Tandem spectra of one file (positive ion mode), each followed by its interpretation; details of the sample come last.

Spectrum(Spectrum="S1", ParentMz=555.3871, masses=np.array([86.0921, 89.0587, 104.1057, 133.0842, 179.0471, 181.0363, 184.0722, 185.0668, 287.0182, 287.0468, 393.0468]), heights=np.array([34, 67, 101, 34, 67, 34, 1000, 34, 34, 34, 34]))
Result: Small ions: 104.1057 C5H14NO+, 89.0587 C4H9O2+. Observed at 3.0 min.

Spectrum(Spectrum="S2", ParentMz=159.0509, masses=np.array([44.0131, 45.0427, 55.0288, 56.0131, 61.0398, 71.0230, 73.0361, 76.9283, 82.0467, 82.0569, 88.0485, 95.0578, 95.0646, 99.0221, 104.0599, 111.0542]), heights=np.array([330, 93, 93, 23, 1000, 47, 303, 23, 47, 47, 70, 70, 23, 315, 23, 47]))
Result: [M+H]+ of C4H6N4O3; best candidate, uncertain: Allantoin, NC(=O)NC1N=C(O)N=C1O. Likely class: Azoles. This scan alone may not settle the call. Observed at 3.0 min.
Chance of each structure for C4H6N4O3 [M+H]+: Allantoin, NC(=O)NC1N=C(O)N=C1O, p=70% | 5-diazenyl-6-hydroxy-1,3-diazinane-2,4-dione, N=NC1C(=O)NC(=O)NC1O, p=5% | (5-hydroxy-2-oxo-1H-imidazol-3-yl)urea, NC(=O)Nn1cc(O)[nH]c1=O, p=5% | other, p=20%
Annotated peaks: 71.0230: C2H3N2O+ | 55.0288: C2H3N2+ | 44.0131: CH2NO+

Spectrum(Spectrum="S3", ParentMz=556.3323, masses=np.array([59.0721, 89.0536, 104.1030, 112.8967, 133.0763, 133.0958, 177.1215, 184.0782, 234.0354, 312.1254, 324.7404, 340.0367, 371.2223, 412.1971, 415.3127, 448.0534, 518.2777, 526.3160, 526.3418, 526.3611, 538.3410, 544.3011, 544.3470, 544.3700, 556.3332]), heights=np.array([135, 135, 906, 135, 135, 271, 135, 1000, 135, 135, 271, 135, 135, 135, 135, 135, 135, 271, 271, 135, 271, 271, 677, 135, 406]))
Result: Tentative composition C27H52NNaO7P+. Another ion of the same compound would help confirm this. Observed at 3.1 min.

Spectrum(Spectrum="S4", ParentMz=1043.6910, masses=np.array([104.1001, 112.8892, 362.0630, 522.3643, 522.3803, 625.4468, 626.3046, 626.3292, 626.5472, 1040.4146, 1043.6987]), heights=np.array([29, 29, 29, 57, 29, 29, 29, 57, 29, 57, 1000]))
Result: Tentative composition C52H105N2O14P2+. Another ion of the same compound would help confirm this. Observed at 3.1 min.

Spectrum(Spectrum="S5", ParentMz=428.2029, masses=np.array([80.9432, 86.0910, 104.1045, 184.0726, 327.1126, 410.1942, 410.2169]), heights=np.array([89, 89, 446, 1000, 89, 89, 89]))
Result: Not annotated. Observed at 3.1 min.

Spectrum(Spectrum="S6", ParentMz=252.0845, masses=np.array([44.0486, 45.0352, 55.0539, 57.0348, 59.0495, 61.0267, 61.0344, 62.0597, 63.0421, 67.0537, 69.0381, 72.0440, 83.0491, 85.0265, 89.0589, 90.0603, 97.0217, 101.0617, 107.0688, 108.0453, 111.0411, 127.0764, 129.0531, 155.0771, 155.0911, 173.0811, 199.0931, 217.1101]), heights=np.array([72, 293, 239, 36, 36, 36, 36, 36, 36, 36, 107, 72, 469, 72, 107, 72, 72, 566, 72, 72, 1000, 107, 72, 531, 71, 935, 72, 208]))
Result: Small ions: 127.0764 C7H11O2+, 108.0453 C6H6NO+, 107.0688 C4H11O3+, 89.0589 C4H9O2+, 72.0440 C3H6NO+, 55.0539 C4H7+, 44.0486 C2H6N+. Observed at 3.1 min.

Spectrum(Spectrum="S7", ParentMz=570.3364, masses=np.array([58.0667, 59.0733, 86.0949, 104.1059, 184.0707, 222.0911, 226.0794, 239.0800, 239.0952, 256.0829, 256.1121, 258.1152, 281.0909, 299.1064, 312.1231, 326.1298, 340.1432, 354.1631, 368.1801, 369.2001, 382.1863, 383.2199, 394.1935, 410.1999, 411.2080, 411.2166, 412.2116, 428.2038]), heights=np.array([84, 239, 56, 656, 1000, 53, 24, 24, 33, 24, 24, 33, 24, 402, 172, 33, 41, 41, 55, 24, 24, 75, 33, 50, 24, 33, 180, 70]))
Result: The ion is C30H51NO7P+. Likely class: Glycerophospholipids. What was isolated is the M+2 isotope of that ion. Observed at 3.1 min.

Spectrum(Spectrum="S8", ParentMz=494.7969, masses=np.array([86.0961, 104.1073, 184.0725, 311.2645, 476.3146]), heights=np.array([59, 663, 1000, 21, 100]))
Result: Small ions: 104.1073 C5H14NO+, 86.0961 C5H12N+. The spectrum may be mixed. Observed at 3.2 min.

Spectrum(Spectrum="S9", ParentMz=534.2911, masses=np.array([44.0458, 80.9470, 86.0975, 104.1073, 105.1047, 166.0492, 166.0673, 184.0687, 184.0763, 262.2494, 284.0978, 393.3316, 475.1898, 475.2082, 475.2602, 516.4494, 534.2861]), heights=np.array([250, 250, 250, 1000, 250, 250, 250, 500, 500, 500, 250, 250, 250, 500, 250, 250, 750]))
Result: Small ions: 104.1073 C5H14NO+, 86.0975 C5H12N+. The spectrum may be mixed. Observed at 3.2 min.

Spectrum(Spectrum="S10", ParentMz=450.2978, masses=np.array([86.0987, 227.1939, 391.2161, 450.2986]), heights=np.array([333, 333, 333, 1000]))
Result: Tentative composition C22H45NO6P+. The spectrum may be mixed. Observed at 3.2 min.

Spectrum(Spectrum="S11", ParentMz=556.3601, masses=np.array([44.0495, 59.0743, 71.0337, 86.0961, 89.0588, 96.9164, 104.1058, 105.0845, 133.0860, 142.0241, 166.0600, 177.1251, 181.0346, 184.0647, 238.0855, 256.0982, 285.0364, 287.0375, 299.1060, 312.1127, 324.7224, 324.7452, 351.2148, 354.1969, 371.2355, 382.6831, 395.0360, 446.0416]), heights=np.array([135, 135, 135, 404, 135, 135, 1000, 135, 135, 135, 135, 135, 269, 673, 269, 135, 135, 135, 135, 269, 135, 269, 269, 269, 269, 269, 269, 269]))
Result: Small ions: 104.1058 C5H14NO+, 89.0588 C4H9O2+, 86.0961 C5H12N+, 44.0495 C2H6N+. The spectrum may be mixed. Observed at 3.2 min.

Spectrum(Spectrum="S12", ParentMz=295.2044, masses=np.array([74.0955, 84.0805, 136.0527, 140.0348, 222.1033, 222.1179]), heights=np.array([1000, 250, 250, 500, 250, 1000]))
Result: Small ions: 84.0805 C5H10N+, 74.0955 C4H12N+. Observed at 3.2 min.

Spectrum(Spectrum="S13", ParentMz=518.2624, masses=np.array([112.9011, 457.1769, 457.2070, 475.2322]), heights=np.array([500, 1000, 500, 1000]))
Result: The ion is C23H46KNO7P+. Another ion of the same compound would help confirm this. Some main peaks are unassigned, so the spectrum may be mixed. Observed at 3.2 min.

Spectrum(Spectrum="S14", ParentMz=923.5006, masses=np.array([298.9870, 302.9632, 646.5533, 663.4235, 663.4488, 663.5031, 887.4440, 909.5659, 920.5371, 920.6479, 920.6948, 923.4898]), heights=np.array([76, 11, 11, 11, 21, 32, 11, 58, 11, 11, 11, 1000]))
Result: Likely the lipid PI 38:5 (C47H81O13P, [M+K]+). Another ion of the same compound would help confirm this. Observed at 3.3 min.

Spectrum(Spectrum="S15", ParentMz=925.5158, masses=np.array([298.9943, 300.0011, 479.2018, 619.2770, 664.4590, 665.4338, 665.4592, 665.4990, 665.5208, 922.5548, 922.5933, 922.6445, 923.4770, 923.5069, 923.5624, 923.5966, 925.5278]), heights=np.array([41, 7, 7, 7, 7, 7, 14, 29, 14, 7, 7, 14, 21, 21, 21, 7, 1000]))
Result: Likely the lipid PI 38:4 (C47H83O13P, [M+K]+). Another ion of the same compound would help confirm this. Observed at 3.3 min.

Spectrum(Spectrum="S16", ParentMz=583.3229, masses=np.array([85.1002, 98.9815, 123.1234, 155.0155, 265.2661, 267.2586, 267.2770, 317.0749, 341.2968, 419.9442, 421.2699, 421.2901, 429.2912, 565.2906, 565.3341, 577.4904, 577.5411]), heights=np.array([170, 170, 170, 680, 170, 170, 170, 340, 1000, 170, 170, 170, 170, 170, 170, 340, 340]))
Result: Mass differences fit C6H10O5 to 421.2699. Small ions: 85.1002 C6H13+. Observed at 3.3 min.

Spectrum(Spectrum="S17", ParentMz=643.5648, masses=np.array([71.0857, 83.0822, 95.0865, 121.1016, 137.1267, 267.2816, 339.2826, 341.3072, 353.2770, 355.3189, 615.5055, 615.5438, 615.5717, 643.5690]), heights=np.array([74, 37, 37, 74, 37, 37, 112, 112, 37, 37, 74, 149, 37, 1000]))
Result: Mass differences fit CO to 615.5717. Small ions: 121.1016 C9H13+, 95.0865 C7H11+, 71.0857 C5H11+. Observed at 3.3 min.

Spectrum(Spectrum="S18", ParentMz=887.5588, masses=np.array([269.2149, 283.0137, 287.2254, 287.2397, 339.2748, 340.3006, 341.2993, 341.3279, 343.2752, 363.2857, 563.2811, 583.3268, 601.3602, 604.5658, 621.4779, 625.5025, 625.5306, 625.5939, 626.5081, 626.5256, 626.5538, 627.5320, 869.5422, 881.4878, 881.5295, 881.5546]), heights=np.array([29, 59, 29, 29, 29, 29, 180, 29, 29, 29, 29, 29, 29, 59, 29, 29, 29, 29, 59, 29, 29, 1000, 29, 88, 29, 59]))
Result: A weak lead: PI 38:4, C47H83O13P, [M+H]+. Observed at 3.3 min.
Annotated peaks: 627.5320: C41H71O4+ | 283.0137: C15H8O4P+

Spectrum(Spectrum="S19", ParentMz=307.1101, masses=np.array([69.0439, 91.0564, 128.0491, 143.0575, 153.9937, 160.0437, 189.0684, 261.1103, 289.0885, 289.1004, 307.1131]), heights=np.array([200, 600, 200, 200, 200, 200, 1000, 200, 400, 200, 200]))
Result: Mass differences fit H2O to 289.1004. Small ions: 69.0439 C3H5N2+. Observed at 3.3 min.

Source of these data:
Organism: Homo sapiens
Acquired on: ABI Sciex 6600 TripleTOF
Material: Cultured cells
Strain: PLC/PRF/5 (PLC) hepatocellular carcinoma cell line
Genotype: circLARP2 knockout
Sample: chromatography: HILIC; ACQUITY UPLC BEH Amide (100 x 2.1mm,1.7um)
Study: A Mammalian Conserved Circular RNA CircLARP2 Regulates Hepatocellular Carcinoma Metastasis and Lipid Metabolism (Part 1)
